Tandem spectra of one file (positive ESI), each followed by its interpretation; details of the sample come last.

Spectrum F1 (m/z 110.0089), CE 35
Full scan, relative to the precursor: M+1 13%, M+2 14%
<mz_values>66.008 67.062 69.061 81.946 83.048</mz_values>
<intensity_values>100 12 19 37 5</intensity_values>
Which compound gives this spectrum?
Likely inorganic or metal-containing ion. This scan alone may not settle the call. Estimated probability 0.78. Elutes at 285 s.

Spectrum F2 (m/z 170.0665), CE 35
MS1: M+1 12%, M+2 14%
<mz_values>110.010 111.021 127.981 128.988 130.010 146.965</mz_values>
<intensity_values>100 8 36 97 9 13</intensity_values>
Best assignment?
Reads as magnesium adduct ion (MgC7H11N2Na+). This scan alone may not settle the call. Estimated probability 0.72. Elutes at 285 s.

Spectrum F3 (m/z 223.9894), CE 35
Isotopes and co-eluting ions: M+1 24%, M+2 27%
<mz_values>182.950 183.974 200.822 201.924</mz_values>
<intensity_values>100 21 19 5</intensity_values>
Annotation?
Likely inorganic or metal-containing ion. Estimated probability 0.80. Elutes at 285 s.

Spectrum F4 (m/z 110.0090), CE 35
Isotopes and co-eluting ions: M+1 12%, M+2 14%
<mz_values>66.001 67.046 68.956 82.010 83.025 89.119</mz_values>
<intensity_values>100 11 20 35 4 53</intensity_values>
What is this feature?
Likely inorganic or metal-containing ion. This scan alone may not settle the call. Estimated probability 0.77. Elutes at 286 s.

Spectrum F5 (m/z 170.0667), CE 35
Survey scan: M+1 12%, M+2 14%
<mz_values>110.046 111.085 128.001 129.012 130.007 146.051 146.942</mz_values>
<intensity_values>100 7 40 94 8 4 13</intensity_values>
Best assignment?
Reads as magnesium adduct ion (MgC7H11N2Na+). This scan alone may not settle the call. Estimated probability 0.72. Elutes at 286 s.

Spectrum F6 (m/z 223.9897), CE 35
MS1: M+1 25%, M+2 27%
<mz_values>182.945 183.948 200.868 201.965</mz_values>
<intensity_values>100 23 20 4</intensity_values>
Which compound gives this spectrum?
Likely inorganic or metal-containing ion. This scan alone may not settle the call. Estimated probability 0.78. Elutes at 287 s.

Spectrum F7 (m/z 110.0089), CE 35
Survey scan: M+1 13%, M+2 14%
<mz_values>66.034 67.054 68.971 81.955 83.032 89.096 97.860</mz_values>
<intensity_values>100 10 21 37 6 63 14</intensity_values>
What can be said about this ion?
Likely inorganic or metal-containing ion. This scan alone may not settle the call. Estimated probability 0.77. Elutes at 288 s.

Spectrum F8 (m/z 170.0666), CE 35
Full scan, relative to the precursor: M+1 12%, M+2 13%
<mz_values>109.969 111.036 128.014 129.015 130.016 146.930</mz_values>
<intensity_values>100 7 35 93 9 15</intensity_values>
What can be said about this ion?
Reads as magnesium adduct ion (MgC7H11N2Na+). This scan alone may not settle the call. Estimated probability 0.72. Elutes at 288 s.

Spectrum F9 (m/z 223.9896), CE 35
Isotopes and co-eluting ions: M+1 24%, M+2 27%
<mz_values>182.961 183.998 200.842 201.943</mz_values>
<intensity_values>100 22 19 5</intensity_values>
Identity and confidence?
Likely inorganic or metal-containing ion. Estimated probability 0.65. Elutes at 288 s.

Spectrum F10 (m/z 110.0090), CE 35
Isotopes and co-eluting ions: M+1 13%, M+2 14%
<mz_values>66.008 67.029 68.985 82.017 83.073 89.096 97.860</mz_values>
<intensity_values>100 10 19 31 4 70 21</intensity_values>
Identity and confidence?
Likely inorganic or metal-containing ion. This scan alone may not settle the call. Estimated probability 0.76. Elutes at 289 s.

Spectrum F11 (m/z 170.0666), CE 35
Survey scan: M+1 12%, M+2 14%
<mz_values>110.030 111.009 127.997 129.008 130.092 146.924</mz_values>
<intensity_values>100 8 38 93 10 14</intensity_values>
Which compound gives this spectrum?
Reads as magnesium adduct ion (MgC7H11N2Na+). This scan alone may not settle the call. Estimated probability 0.72. Elutes at 289 s.

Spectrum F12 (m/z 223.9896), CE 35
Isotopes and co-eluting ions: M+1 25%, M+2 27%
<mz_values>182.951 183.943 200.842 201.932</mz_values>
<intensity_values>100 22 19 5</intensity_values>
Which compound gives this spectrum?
Likely inorganic or metal-containing ion. Estimated probability 0.65. Elutes at 290 s.

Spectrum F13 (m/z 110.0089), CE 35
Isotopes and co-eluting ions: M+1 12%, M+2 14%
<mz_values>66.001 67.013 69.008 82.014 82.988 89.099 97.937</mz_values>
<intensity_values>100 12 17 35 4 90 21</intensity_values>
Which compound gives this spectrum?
Likely inorganic or metal-containing ion. This scan alone may not settle the call. Estimated probability 0.78. Elutes at 291 s.

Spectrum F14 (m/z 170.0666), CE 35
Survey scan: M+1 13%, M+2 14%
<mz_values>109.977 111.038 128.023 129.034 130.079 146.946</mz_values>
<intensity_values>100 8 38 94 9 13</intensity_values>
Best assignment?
Reads as magnesium adduct ion (MgC7H11N2Na+). This scan alone may not settle the call. Estimated probability 0.72. Elutes at 292 s.

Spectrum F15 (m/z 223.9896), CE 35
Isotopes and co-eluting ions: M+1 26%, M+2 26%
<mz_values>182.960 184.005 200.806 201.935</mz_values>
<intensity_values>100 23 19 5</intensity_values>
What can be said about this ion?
Likely inorganic or metal-containing ion. Estimated probability 0.65. Elutes at 293 s.

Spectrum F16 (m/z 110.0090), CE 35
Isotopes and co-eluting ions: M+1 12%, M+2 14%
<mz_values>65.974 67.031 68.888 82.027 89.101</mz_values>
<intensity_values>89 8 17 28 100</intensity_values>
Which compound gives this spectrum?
Likely inorganic or metal-containing ion. This scan alone may not settle the call. Estimated probability 0.78. Elutes at 294 s.

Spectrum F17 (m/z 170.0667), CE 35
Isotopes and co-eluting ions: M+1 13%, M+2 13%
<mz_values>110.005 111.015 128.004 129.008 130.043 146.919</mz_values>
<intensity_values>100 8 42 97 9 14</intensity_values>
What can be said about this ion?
Reads as magnesium adduct ion (MgC7H11N2Na+). This scan alone may not settle the call. Estimated probability 0.72. Elutes at 294 s.

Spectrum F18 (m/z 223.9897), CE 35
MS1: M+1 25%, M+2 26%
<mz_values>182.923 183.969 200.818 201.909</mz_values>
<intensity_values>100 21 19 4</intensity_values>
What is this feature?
Likely inorganic or metal-containing ion. Estimated probability 0.80. Elutes at 294 s.

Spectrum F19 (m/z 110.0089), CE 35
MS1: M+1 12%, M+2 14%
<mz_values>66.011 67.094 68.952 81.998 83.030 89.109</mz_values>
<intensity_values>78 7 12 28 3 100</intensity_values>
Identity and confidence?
Likely inorganic or metal-containing ion. This scan alone may not settle the call. Estimated probability 0.77. Elutes at 295 s.

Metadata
Listed for the study as a whole: Jatropha curcas, blank sample
Mass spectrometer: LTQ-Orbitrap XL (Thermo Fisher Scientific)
Sample metadata: tissue: fruit; dev stage: stage 4; organism: Jatropha curcas; isolate: KDRI2022_SE15_JC0004
Project: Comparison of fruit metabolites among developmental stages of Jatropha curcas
